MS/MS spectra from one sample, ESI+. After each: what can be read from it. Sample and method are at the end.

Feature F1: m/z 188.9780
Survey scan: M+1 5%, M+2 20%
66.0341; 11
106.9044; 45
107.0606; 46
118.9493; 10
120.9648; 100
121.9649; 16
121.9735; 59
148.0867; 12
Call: Likely inorganic or metal-containing ion. (p = 0.80). tR 16.6 min. Energy setting: 40.

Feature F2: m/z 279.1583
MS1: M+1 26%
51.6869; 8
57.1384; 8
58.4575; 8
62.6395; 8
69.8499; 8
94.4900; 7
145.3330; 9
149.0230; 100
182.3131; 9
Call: Composition C16H23O4+; not identified further. Likely class: Benzene and substituted derivatives. This scan alone may not settle the call. (p = 0.98). tR 16.6 min. Energy setting: 40.
Ranked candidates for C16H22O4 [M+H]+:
Dibutyl phthalate, CCCCOC(=O)c1ccccc1C(=O)OCCCC 37%
Diisobutyl phthalate, CC(C)COC(=O)c1ccccc1C(=O)OCC(C)C 8%
Octyl hydrogen phthalate, CCCCCCCCOC(=O)c1ccccc1C(=O)O 5%
MEHP, CCCCC(CC)COC(=O)c1ccccc1C(=O)O 5%
none of these 45%
Fragment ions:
149.0230: C8H5O3+

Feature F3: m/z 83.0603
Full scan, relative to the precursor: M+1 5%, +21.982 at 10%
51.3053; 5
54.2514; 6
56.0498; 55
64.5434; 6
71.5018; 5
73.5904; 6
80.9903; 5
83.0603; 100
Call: C4H7N2+; most likely C4H6N2 as [M+H]+. No structure assigned. This scan alone may not settle the call. (p = 0.88). tR 16.5 min. Energy setting: 40.
Ranked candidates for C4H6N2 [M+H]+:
Fomepizole, Cc1cn[nH]c1 41%
4-methylimidazole, Cc1cnc[nH]1 7%
1-Methylimidazole, Cn1ccnc1 3%
none of these 49%
Fragment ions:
83.0603: precursor
56.0498: C3H6N+ loss of HCN

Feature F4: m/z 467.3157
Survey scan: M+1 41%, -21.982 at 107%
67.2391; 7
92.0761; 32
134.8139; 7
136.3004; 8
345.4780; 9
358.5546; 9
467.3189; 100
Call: Best ion formula, uncertain: C25H48NaO4S+. This ion alone may not settle the call. tR 16.5 min. Energy setting: 40.

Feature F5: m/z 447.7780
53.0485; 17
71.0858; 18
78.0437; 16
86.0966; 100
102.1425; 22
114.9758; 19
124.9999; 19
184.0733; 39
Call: Formula: undetermined. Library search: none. tR 16.5 min. Energy setting: 40.

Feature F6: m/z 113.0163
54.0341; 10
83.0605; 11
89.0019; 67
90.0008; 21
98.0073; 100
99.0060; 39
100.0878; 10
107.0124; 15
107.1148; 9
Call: Formula: undetermined. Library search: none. tR 16.5 min. Energy setting: 40.

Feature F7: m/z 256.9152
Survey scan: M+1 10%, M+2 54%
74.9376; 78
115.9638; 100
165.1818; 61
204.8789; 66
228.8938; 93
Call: Likely inorganic or metal-containing ion. (p = 0.65). tR 16.8 min. Energy setting: 40.

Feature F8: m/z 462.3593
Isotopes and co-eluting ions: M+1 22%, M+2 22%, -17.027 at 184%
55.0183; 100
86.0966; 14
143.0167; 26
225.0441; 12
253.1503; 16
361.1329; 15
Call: Best ion formula, uncertain: C25H52NO4S+. This ion alone may not settle the call. (p = 0.74). tR 16.5 min. Energy setting: 40.
Fragment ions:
253.1503: C14H23NOS+•
143.0167: C6H7O2S+
55.0183: C3H3O+

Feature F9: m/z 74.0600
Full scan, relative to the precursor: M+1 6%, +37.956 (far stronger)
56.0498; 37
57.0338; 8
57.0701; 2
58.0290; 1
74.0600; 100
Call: Tentatively Aminoacetone, CC(=O)CN (C3H7NO, [M+H]+). (p = 0.52). tR 16.8 min. Energy setting: 40.
Ranked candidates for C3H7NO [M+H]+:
Aminoacetone, CC(=O)CN 52%
none of these 48%
Fragment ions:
74.0600: precursor
57.0338: C3H5O+ loss of NH3
56.0498: C3H6N+ loss of H2O

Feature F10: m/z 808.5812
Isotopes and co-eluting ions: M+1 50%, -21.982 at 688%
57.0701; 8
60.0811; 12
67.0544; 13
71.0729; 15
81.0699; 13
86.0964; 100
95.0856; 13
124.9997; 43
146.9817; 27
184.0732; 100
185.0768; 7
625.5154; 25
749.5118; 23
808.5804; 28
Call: Best ion formula, uncertain: C44H84NNaO8P+. Likely class: Glycerophospholipids. (p = 0.52). tR 16.9 min. Energy setting: 40.
Fragment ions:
808.5804: precursor
146.9817: C2H5NaO4P+
95.0856: C7H11+
86.0964: C5H12N+
81.0699: C6H9+
67.0544: C5H7+
60.0811: C3H10N+
57.0701: C4H9+

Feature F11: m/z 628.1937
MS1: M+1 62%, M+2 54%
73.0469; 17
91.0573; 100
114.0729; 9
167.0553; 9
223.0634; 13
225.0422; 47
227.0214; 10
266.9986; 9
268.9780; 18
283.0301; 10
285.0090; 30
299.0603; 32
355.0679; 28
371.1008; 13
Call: Likely siloxane background ion. (p = 0.95). tR 16.7 min. Energy setting: 40.

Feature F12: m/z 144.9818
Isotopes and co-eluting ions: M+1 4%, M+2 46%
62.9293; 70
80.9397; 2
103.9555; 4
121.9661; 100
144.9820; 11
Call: Likely inorganic or metal-containing ion. (p = 0.80). tR 16.9 min. Energy setting: 40.

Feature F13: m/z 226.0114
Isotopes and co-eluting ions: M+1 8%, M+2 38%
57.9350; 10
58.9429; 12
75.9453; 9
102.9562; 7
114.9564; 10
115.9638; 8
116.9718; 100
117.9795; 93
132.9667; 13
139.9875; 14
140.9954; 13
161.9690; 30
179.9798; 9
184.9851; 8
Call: Likely inorganic or metal-containing ion. (p = 0.80). tR 16.8 min. Energy setting: 40.

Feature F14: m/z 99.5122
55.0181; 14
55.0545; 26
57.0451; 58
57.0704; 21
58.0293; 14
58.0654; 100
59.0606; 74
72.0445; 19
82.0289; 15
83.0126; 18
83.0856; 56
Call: Formula: undetermined. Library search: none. tR 16.9 min. Energy setting: 40.

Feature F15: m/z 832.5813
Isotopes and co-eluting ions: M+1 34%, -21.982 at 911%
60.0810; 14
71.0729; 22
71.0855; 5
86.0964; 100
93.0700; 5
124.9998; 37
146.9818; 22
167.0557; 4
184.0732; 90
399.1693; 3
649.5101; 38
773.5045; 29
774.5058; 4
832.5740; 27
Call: Best ion formula, uncertain: C46H84NNaO8P+. Likely class: Glycerophospholipids. (p = 0.57). tR 16.7 min. Energy setting: 40.
Fragment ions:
832.5740: precursor
146.9818: C2H5NaO4P+
93.0700: C7H9+
86.0964: C5H12N+
71.0855: C5H11+
60.0810: C3H10N+

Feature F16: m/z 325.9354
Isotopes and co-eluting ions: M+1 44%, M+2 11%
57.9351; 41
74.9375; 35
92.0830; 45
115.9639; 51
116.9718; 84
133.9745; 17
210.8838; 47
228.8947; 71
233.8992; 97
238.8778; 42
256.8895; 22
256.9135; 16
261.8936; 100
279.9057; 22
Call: Likely inorganic or metal-containing ion. (p = 0.80). tR 16.9 min. Energy setting: 40.

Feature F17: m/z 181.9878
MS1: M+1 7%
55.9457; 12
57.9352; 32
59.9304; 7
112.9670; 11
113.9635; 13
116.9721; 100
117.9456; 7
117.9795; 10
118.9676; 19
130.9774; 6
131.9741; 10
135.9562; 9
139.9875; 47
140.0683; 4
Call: Likely inorganic or metal-containing ion. (p = 0.80). tR 16.9 min. Energy setting: 40.

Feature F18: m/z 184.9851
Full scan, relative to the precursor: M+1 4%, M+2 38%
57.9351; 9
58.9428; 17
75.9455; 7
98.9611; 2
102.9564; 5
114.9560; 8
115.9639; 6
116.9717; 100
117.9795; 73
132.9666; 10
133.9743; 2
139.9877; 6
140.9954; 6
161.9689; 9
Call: Likely inorganic or metal-containing ion. (p = 0.80). tR 16.6 min. Energy setting: 40.

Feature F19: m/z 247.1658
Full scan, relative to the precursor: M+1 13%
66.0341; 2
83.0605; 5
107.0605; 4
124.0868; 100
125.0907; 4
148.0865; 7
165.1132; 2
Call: Best ion formula, uncertain: C12H19N6+. (p = 0.74). tR 16.9 min. Energy setting: 40.
Fragment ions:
148.0865: C8H10N3+ loss of C4H9N3
124.0868: C6H10N3+
107.0605: C6H7N2+
83.0605: C4H7N2+

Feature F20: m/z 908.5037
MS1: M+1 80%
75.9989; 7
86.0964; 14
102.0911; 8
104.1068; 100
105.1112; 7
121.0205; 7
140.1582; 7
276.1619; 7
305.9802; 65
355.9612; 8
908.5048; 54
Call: Formula: undetermined. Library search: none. tR 16.9 min. Energy setting: 40.

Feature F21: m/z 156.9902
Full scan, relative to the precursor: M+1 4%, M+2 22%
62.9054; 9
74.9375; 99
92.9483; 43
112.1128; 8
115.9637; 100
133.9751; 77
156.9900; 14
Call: Likely inorganic or metal-containing ion. (p = 0.80). tR 16.8 min. Energy setting: 40.

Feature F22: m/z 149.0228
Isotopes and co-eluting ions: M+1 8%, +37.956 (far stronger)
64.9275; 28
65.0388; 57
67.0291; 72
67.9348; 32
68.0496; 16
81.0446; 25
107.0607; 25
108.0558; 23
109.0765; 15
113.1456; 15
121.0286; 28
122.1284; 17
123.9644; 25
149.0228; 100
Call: Composition C8H5O3+; not identified further. This scan alone may not settle the call. tR 16.6 min. Energy setting: 40.

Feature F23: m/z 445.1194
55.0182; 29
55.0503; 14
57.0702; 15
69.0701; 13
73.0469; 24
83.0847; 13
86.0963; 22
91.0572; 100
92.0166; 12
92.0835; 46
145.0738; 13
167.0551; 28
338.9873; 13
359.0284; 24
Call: Formula: undetermined. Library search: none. tR 16.7 min. Energy setting: 40.

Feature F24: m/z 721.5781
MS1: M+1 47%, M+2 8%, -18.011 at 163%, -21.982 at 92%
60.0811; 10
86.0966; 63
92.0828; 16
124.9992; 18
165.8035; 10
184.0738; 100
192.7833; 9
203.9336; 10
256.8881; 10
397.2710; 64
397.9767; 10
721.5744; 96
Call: Formula: undetermined. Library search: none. tR 16.9 min. Energy setting: 40.

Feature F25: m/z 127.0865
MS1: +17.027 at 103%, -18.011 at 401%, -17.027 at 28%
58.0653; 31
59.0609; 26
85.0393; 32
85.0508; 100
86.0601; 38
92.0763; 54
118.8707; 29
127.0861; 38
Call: Best ion formula, uncertain: C6H11N2O+. tR 16.7 min. Energy setting: 40.

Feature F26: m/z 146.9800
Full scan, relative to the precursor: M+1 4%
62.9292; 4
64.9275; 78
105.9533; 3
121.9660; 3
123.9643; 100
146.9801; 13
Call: Likely inorganic or metal-containing ion. (p = 0.80). tR 16.8 min. Energy setting: 40.

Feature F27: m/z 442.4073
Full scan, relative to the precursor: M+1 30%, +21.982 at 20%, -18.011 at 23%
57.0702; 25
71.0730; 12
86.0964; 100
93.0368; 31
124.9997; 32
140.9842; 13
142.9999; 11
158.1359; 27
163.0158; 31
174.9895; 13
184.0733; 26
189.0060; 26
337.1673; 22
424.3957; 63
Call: Formula: undetermined. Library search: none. tR 16.9 min. Energy setting: 40.

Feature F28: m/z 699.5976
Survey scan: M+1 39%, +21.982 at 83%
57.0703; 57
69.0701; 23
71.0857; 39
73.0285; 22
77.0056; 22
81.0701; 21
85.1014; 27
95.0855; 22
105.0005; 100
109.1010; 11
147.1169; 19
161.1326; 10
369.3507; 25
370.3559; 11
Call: Formula: undetermined. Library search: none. tR 16.9 min. Energy setting: 40.

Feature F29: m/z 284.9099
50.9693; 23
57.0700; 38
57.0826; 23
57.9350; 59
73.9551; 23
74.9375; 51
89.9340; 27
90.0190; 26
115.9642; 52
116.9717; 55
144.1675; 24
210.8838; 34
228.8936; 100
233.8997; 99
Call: Likely inorganic or metal-containing ion. (p = 0.80). tR 16.7 min. Energy setting: 40.

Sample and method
Sample origin: Canis lupus familiaris
MS platform: Thermo Q Exactive Orbitrap
This injection: material: serum; chromatography: Reversed phase; ACE Excel 2 C18-PFP (100 x 2.1mm, 2um)
Title: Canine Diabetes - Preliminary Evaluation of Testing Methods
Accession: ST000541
